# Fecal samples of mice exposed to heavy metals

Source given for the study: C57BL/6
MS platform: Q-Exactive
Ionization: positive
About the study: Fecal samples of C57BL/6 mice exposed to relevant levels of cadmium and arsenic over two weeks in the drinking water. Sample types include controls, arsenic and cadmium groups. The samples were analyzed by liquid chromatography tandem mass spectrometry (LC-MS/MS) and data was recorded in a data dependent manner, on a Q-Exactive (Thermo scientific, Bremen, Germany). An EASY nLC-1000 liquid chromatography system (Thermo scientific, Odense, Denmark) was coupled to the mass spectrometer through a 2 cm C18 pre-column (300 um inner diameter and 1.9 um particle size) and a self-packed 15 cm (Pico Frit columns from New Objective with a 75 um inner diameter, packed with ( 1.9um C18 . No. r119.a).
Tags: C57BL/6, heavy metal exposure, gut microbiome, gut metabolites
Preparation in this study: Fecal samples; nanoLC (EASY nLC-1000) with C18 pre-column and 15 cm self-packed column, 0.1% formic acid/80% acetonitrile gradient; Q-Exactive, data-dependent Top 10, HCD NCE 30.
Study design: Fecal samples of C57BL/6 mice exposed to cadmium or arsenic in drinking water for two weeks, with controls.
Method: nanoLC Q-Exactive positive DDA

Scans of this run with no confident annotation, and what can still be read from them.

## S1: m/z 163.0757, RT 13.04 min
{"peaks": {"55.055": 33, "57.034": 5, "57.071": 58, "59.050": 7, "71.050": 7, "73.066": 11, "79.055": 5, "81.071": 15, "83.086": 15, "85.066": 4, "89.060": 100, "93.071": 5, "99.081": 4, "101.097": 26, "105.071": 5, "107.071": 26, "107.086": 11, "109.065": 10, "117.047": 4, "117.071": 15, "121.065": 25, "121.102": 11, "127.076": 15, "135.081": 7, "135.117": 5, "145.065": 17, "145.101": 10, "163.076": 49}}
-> Ion formula C10H11O2+; adduct and structure open.

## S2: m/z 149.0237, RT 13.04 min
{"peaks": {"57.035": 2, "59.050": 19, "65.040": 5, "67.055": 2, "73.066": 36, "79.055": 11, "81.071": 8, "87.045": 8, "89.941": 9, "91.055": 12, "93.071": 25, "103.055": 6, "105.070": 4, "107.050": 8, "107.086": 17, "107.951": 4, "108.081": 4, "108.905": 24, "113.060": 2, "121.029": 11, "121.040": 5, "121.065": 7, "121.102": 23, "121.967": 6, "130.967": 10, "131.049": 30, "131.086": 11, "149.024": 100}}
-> Ion formula C8H5O3+; adduct and structure open. May be an in-source fragment.

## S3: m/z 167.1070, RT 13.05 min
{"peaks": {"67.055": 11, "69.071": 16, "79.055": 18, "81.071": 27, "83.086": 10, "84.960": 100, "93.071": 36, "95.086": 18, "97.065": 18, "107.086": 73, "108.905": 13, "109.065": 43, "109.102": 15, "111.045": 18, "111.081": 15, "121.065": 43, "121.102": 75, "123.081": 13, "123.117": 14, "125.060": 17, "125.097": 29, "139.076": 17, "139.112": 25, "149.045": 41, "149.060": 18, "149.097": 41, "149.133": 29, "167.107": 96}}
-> Likely formula C10H14O2 ([M+H]+, ion C10H15O2+). This scan alone may not settle the call.
Fragment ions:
  67.055 C5H7+ loss of C5H8O2
  69.071 C5H9+ loss of C5H6O2
  79.055 C6H7+ loss of C4H8O2
  81.071 C6H9+ loss of C4H6O2
  83.086 C6H11+ loss of C4H4O2
  93.071 C7H9+ loss of C3H6O2
  95.086 C7H11+ loss of C3H4O2
  97.065 C6H9O+ loss of C4H6O
  107.086 C8H11+ loss of C2H4O2
  109.065 C7H9O+ loss of C3H6O
  109.102 C8H13+ loss of C2H2O2
  111.045 C6H7O2+ loss of C4H8
  111.081 C7H11O+ loss of C3H4O
  121.065 C8H9O+ loss of C2H6O
  121.102 C9H13+ loss of CH2O2
  123.081 C8H11O+ loss of C2H4O
  123.117 C9H15+ loss of CO2
  125.060 C7H9O2+ loss of C3H6
  125.097 C8H13O+ loss of C2H2O
  139.076 C8H11O2+ loss of C2H4
  139.112 C9H15O+ loss of CO
  149.097 C10H13O+ loss of H2O
  167.107 precursor

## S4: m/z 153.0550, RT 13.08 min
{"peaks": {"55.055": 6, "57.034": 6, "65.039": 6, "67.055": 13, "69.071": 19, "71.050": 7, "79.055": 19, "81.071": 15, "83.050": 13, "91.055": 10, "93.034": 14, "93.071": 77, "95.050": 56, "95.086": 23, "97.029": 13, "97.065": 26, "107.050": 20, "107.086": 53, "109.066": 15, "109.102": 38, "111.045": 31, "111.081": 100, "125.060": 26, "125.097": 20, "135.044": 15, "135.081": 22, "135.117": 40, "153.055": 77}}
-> Ion formula C8H9O3+; adduct and structure open.
Fragment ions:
  55.055 C4H7+ loss of C4H2O3
  57.034 C3H5O+ loss of C5H4O2
  65.039 C5H5+ loss of C3H4O3
  67.055 C5H7+ loss of C3H2O3
  69.071 C5H9+ loss of C3O3
  71.050 C4H7O+ loss of C4H2O2
  79.055 C6H7+ loss of C2H2O3
  81.071 C6H9+ loss of C2O3
  83.050 C5H7O+ loss of C3H2O2
  91.055 C7H7+ loss of CH2O3
  93.034 C6H5O+ loss of C2H4O2
  95.050 C6H7O+ loss of C2H2O2
  97.029 C5H5O2+ loss of C3H4O
  97.065 C6H9O+ loss of C2O2
  107.050 C7H7O+ loss of CH2O2
  109.066 C7H9O+ loss of CO2
  111.045 C6H7O2+ loss of C2H2O
  125.060 C7H9O2+ loss of CO
  135.044 C8H7O2+ loss of H2O
  153.055 precursor

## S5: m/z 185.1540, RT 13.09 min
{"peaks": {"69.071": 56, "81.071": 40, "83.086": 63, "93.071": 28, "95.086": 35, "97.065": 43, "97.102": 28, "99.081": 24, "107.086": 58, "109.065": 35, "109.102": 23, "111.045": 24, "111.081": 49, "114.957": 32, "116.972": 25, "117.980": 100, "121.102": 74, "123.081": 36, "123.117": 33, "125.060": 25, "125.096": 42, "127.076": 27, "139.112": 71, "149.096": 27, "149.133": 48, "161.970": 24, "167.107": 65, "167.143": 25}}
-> Likely formula C11H20O2 ([M+H]+, ion C11H21O2+).
Fragment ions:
  69.071 C5H9+ loss of C6H12O2
  81.071 C6H9+ loss of C5H12O2
  83.086 C6H11+ loss of C5H10O2
  93.071 C7H9+ loss of C4H12O2
  95.086 C7H11+ loss of C4H10O2
  97.065 C6H9O+ loss of C5H12O
  97.102 C7H13+ loss of C4H8O2
  99.081 C6H11O+ loss of C5H10O
  107.086 C8H11+ loss of C3H10O2
  109.102 C8H13+ loss of C3H8O2
  111.081 C7H11O+ loss of C4H10O
  121.102 C9H13+ loss of C2H8O2
  123.081 C8H11O+ loss of C3H10O
  123.117 C9H15+ loss of C2H6O2
  125.096 C8H13O+ loss of C3H8O
  127.076 C7H11O2+ loss of C4H10
  139.112 C9H15O+ loss of C2H6O
  149.133 C11H17+ loss of 2 H2O
  167.143 C11H19O+ loss of H2O

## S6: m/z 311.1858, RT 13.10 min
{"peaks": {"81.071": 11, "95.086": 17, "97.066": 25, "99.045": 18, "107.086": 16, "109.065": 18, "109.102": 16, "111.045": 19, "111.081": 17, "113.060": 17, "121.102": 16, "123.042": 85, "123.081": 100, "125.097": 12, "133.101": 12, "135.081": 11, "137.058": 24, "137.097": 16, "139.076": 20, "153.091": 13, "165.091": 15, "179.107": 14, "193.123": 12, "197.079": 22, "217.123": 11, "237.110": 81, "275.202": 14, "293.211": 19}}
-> Tentative composition C17H27O5+. This scan alone may not settle the call.
Fragment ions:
  81.071 C6H9+
  95.086 C7H11+
  97.066 C6H9O+
  99.045 C5H7O2+
  107.086 C8H11+
  109.065 C7H9O+
  109.102 C8H13+
  111.045 C6H7O2+
  111.081 C7H11O+
  113.060 C6H9O2+ loss of C11H18O3
  121.102 C9H13+ loss of C8H14O5
  123.081 C8H11O+ loss of C9H16O4
  125.097 C8H13O+ loss of C9H14O4
  133.101 C10H13+ loss of C7H14O5
  135.081 C9H11O+ loss of C8H16O4
  137.097 C9H13O+ loss of C8H14O4
  139.076 C8H11O2+ loss of C9H16O3
  153.091 C9H13O2+ loss of C8H14O3
  165.091 C10H13O2+ loss of C7H14O3
  179.107 C11H15O2+ loss of C6H12O3
  193.123 C12H17O2+ loss of C5H10O3
  217.123 C14H17O2+ loss of C3H10O3

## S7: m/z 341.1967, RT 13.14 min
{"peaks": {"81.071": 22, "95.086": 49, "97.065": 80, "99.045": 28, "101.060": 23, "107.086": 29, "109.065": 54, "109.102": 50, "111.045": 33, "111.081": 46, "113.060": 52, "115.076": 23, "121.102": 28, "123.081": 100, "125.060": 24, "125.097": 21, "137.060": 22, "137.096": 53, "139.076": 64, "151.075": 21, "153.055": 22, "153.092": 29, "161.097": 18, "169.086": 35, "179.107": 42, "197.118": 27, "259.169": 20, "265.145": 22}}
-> Tentative composition C18H29O6+.
Fragment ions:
  81.071 C6H9+
  95.086 C7H11+
  97.065 C6H9O+
  99.045 C5H7O2+
  101.060 C5H9O2+
  107.086 C8H11+
  109.065 C7H9O+
  109.102 C8H13+
  111.045 C6H7O2+
  111.081 C7H11O+
  113.060 C6H9O2+
  115.076 C6H11O2+
  121.102 C9H13+
  123.081 C8H11O+
  125.060 C7H9O2+
  125.097 C8H13O+
  137.060 C8H9O2+
  137.096 C9H13O+
  139.076 C8H11O2+
  151.075 C9H11O2+ loss of C9H18O4
  153.055 C8H9O3+ loss of C10H20O3
  153.092 C9H13O2+ loss of C9H16O4
  161.097 C11H13O+ loss of C7H16O5
  169.086 C9H13O3+ loss of C9H16O3
  179.107 C11H15O2+ loss of C7H14O4
  197.118 C11H17O3+ loss of C7H12O3
  265.145 C15H21O4+ loss of C3H8O2

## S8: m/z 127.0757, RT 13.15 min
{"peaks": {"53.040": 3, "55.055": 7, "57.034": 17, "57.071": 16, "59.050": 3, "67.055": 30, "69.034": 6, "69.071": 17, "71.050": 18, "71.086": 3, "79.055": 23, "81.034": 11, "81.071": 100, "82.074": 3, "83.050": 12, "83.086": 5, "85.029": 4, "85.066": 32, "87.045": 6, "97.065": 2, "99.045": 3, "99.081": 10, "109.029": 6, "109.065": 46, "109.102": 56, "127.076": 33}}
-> Likely formula C7H10O2 ([M+H]+, ion C7H11O2+).
Fragment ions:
  55.055 C4H7+ loss of C3H4O2
  57.034 C3H5O+ loss of C4H6O
  57.071 C4H9+ loss of C3H2O2
  67.055 C5H7+ loss of C2H4O2
  69.034 C4H5O+ loss of C3H6O
  69.071 C5H9+ loss of C2H2O2
  71.050 C4H7O+ loss of C3H4O
  79.055 C6H7+ loss of CH4O2
  81.034 C5H5O+ loss of C2H6O
  81.071 C6H9+ loss of CH2O2
  83.050 C5H7O+ loss of C2H4O
  83.086 C6H11+ loss of CO2
  85.029 C4H5O2+ loss of C3H6
  85.066 C5H9O+ loss of C2H2O
  87.045 C4H7O2+ loss of C3H4
  99.081 C6H11O+ loss of CO
  109.065 C7H9O+ loss of H2O
  127.076 precursor

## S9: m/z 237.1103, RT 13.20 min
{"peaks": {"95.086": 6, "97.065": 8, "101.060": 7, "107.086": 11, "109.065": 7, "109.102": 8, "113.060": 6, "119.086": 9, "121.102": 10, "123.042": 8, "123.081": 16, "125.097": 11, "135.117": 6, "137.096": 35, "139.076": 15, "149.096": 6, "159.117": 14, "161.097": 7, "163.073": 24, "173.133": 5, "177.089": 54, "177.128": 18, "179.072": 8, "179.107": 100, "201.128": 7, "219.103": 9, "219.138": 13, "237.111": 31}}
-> Likely formula C11H18O4 ([M+Na]+, ion C11H18NaO4+).
Fragment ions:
  95.086 C7H11+ loss of C4H7NaO4
  97.065 C6H9O+ loss of C5H9NaO3
  101.060 C5H9O2+ loss of C6H9NaO2
  107.086 C8H11+ loss of C3H7NaO4
  109.065 C7H9O+ loss of C4H9NaO3
  109.102 C8H13+ loss of C3H5NaO4
  113.060 C6H9O2+ loss of C5H9NaO2
  119.086 C9H11+ loss of C2H7NaO4
  121.102 C9H13+ loss of C2H5NaO4
  123.042 C5H8NaO2+ loss of C6H10O2
  123.081 C8H11O+ loss of C3H7NaO3
  125.097 C8H13O+ loss of C3H5NaO3
  135.117 C10H15+ loss of CH3NaO4
  137.096 C9H13O+ loss of C2H5NaO3
  139.076 C8H11O2+ loss of C3H7NaO2
  149.096 C10H13O+ loss of CH5NaO3
  161.097 C11H13O+ loss of H5NaO3
  163.073 C8H12NaO2+ loss of C3H6O2
  177.089 C9H14NaO2+ loss of C2H4O2
  179.107 C11H15O2+ loss of H3NaO2
  237.111 precursor

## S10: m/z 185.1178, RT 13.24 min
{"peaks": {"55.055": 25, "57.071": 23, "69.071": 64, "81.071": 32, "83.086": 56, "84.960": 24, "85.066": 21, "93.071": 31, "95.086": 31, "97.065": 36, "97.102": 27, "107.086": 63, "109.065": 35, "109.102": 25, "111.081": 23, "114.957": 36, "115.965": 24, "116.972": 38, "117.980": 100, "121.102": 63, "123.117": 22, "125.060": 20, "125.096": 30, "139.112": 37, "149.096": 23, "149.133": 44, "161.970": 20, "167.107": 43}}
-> Likely formula C10H16O3 ([M+H]+, ion C10H17O3+).
Fragment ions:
  55.055 C4H7+ loss of C6H10O3
  57.071 C4H9+ loss of C6H8O3
  69.071 C5H9+ loss of C5H8O3
  81.071 C6H9+ loss of C4H8O3
  83.086 C6H11+ loss of C4H6O3
  85.066 C5H9O+ loss of C5H8O2
  93.071 C7H9+ loss of C3H8O3
  95.086 C7H11+ loss of C3H6O3
  97.065 C6H9O+ loss of C4H8O2
  97.102 C7H13+ loss of C3H4O3
  107.086 C8H11+ loss of C2H6O3
  109.065 C7H9O+ loss of C3H8O2
  109.102 C8H13+ loss of C2H4O3
  111.081 C7H11O+ loss of C3H6O2
  121.102 C9H13+ loss of CH2O2 + H2O
  123.117 C9H15+ loss of CH2O3
  125.060 C7H9O2+ loss of C3H8O
  125.096 C8H13O+ loss of C2H4O2
  139.112 C9H15O+ loss of CH2O2
  149.096 C10H13O+ loss of 2 H2O
  167.107 C10H15O2+ loss of H2O

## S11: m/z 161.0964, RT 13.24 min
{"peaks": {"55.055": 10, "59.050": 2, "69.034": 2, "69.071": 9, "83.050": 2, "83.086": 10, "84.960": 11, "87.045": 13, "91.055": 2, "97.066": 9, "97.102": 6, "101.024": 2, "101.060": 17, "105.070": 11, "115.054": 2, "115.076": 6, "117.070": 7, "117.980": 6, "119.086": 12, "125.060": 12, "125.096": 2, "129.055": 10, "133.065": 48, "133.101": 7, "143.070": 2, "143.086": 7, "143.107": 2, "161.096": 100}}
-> Tentative composition C11H13O+.
Fragment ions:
  55.055 C4H7+ loss of C7H6O
  69.071 C5H9+ loss of C6H4O
  83.050 C5H7O+ loss of C6H6
  91.055 C7H7+ loss of C4H6O
  97.066 C6H9O+ loss of C5H4
  105.070 C8H9+ loss of C3H4O
  115.054 C9H7+ loss of C2H6O
  117.070 C9H9+ loss of C2H4O
  119.086 C9H11+ loss of C2H2O
  133.065 C9H9O+ loss of C2H4
  133.101 C10H13+ loss of CO
  143.086 C11H11+ loss of H2O
  161.096 precursor

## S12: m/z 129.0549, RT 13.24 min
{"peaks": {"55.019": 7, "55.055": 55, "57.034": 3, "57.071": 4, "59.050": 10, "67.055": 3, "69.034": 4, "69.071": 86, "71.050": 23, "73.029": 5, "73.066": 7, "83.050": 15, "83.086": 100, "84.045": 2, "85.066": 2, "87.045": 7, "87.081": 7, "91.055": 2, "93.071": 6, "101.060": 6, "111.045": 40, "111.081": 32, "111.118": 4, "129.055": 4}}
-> Likely formula C6H8O3 ([M+H]+, ion C6H9O3+).
Fragment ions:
  55.019 C3H3O+ loss of C3H6O2
  55.055 C4H7+ loss of C2H2O3
  57.071 C4H9+ loss of C2O3
  59.050 C3H7O+ loss of C3H2O2
  71.050 C4H7O+ loss of C2H2O2
  73.029 C3H5O2+ loss of C3H4O
  73.066 C4H9O+ loss of C2O2
  83.050 C5H7O+ loss of CH2O2
  87.045 C4H7O2+ loss of C2H2O
  101.060 C5H9O2+ loss of CO
  111.045 C6H7O2+ loss of H2O
  129.055 precursor

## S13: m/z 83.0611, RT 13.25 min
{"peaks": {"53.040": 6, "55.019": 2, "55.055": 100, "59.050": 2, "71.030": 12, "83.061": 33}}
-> Likely formula C4H6N2 ([M+H]+, ion C4H7N2+).

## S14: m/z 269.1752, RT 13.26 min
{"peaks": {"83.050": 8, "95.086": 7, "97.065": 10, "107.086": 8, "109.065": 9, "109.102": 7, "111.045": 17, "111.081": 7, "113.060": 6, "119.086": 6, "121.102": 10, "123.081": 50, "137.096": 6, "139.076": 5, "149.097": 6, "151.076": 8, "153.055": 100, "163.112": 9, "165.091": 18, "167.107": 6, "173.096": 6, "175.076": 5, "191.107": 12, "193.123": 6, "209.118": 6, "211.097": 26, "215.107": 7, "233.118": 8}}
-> Likely formula C15H24O4 ([M+H]+, ion C15H25O4+).
Fragment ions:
  83.050 C5H7O+ loss of C10H18O3
  95.086 C7H11+ loss of C8H14O4
  97.065 C6H9O+ loss of C9H16O3
  107.086 C8H11+ loss of C7H14O4
  109.065 C7H9O+ loss of C8H16O3
  109.102 C8H13+ loss of C7H12O4
  111.045 C6H7O2+ loss of C9H18O2
  111.081 C7H11O+ loss of C8H14O3
  113.060 C6H9O2+ loss of C9H16O2
  119.086 C9H11+ loss of C6H14O4
  121.102 C9H13+ loss of C6H12O4
  123.081 C8H11O+ loss of C7H14O3
  137.096 C9H13O+ loss of C6H12O3
  139.076 C8H11O2+ loss of C7H14O2
  149.097 C10H13O+ loss of C5H12O3
  151.076 C9H11O2+ loss of C6H14O2
  153.055 C8H9O3+ loss of C7H16O
  163.112 C11H15O+ loss of C4H10O3
  165.091 C10H13O2+ loss of C5H12O2
  167.107 C10H15O2+ loss of C5H10O2
  173.096 C12H13O+ loss of C3H12O3
  191.107 C12H15O2+ loss of C3H10O2
  193.123 C12H17O2+ loss of C3H8O2
  209.118 C12H17O3+ loss of C3H8O
  211.097 C11H15O4+ loss of C4H10

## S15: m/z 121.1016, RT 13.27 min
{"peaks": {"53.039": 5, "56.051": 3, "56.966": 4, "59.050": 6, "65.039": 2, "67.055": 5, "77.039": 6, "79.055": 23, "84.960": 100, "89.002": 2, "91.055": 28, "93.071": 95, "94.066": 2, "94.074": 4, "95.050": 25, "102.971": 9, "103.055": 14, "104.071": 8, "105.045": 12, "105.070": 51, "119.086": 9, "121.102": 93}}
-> Ion formula C9H13+; adduct and structure open.
Fragment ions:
  53.039 C4H5+ loss of C5H8
  67.055 C5H7+ loss of C4H6
  77.039 C6H5+ loss of C3H8
  79.055 C6H7+ loss of C3H6
  91.055 C7H7+ loss of C2H6
  93.071 C7H9+ loss of C2H4
  105.070 C8H9+ loss of CH4
  121.102 precursor
Ranked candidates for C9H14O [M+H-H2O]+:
  6% 2-methylocta-3,5,7-trien-2-ol, C=CC=CC=CC(C)(C)O
  6% nona-3,5,7-trien-2-ol, CC=CC=CC=CC(C)O
  4% 2,6-dimethylhept-5-en-3-yn-2-ol, CC(C)=CC#CC(C)(C)O
  84% something else

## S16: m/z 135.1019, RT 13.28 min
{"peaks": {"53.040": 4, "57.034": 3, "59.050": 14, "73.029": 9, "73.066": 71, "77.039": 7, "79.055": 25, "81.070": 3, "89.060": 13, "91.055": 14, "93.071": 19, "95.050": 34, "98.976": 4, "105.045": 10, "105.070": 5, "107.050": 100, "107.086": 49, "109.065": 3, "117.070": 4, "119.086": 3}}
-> Ion formula C6H15O3+; adduct and structure open.

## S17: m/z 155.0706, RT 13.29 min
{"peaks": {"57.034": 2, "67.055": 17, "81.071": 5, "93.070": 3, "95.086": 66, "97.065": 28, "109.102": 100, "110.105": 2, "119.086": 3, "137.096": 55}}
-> Likely formula C8H10O3 ([M+H]+, ion C8H11O3+). Some main peaks are unassigned, so the spectrum may be mixed.

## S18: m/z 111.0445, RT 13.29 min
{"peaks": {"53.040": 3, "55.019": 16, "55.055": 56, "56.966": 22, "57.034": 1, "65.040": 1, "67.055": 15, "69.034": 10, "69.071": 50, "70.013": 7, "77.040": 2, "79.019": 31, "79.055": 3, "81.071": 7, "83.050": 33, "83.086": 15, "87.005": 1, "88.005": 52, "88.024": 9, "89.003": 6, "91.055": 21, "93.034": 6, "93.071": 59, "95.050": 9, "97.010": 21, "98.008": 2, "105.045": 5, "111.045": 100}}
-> Likely formula C6H6O2 ([M+H]+, ion C6H7O2+).

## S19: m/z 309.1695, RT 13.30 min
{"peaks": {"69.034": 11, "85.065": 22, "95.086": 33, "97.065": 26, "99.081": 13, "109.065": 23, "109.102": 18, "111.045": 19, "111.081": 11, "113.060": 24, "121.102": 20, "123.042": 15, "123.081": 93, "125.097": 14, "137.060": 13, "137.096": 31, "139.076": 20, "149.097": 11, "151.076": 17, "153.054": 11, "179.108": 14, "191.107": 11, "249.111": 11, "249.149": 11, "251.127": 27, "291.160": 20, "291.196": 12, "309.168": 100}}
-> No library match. Candidate ion formulas, none certain: C17H25O5+, score 0.66; C15H26NaO5+, score 0.12. Assuming C17H25O5+: fragments: 291.160 C17H23O4+, 249.149 C15H21O3+, 179.108 C11H15O2+, 151.076 C9H11O2+, 149.097 C10H13O+, 139.076 C8H11O2+, 137.096 C9H13O+, 137.060 C8H9O2+, 125.097 C8H13O+, 123.081 C8H11O+, 121.102 C9H13+, 113.060 C6H9O2+, 111.081 C7H11O+, 111.045 C6H7O2+, 109.102 C8H13+, 109.065 C7H9O+, 99.081 C6H11O+, 97.065 C6H9O+, 95.086 C7H11+, 85.065 C5H9O+, 69.034 C4H5O+. Losses from the precursor: H2O to 291.160, C2H4O2 to 249.149.
